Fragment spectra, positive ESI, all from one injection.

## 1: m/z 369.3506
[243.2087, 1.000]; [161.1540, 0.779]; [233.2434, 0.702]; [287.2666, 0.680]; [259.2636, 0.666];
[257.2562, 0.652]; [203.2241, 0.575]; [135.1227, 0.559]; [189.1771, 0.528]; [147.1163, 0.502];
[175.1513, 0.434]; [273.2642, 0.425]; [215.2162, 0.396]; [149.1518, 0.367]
Best ion formula, uncertain: C27H45+. This scan alone may not settle the call. Much of the strong signal is not assigned to this ion. RT = 1778 s

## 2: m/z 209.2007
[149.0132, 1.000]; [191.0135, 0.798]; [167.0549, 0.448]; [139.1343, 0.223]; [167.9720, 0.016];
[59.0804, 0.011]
The ion is C13H25N2+. This scan alone may not settle the call. Much of the strong signal is not assigned to this ion. RT = 1785 s

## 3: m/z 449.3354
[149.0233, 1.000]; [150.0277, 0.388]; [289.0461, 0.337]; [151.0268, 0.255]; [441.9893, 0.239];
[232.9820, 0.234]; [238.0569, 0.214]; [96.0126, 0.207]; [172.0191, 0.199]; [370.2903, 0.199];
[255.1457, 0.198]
Best ion formula, uncertain: C26H45N2O4+. This scan alone may not settle the call. RT = 1790 s

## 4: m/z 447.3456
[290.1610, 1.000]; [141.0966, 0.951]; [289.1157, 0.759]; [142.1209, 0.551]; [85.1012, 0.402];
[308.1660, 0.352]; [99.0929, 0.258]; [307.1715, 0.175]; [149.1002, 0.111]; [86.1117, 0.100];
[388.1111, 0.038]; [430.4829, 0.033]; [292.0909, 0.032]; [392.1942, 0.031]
Best ion formula, uncertain: C28H47O4+. This scan alone may not settle the call. Much of the strong signal is not assigned to this ion. RT = 1792 s

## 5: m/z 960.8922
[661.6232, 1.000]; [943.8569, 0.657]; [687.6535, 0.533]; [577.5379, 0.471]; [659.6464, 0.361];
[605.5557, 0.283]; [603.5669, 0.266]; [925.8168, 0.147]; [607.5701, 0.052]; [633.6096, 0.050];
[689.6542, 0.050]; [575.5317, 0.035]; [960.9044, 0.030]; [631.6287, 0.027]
The ion is C61H118NO6+. This scan alone may not settle the call. RT = 1801 s

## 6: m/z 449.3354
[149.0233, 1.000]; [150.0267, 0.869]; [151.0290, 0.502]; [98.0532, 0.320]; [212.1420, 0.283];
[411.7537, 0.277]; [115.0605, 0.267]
Best ion formula, uncertain: C26H45N2O4+. This scan alone may not settle the call. RT = 1803 s

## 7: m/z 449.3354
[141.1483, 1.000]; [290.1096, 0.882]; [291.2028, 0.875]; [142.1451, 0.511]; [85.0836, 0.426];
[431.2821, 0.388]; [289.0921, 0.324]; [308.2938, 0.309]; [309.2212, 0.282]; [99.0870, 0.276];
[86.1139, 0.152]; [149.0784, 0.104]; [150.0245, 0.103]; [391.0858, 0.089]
Best ion formula, uncertain: C26H45N2O4+. This scan alone may not settle the call. Much of the strong signal is not assigned to this ion. RT = 1803 s

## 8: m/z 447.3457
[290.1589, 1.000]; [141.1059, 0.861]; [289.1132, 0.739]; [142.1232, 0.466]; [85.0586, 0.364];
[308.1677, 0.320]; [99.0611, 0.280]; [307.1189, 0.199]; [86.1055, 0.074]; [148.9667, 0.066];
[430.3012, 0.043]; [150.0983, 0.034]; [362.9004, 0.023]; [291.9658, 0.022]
Best ion formula, uncertain: C28H47O4+. This scan alone may not settle the call. Much of the strong signal is not assigned to this ion. RT = 1805 s

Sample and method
Species: Homo sapiens
This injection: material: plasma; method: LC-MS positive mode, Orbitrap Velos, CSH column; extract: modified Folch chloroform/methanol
Data set: From prevention to disease perturbations: A multi-omic assessment of exercise and myocardial infarctions
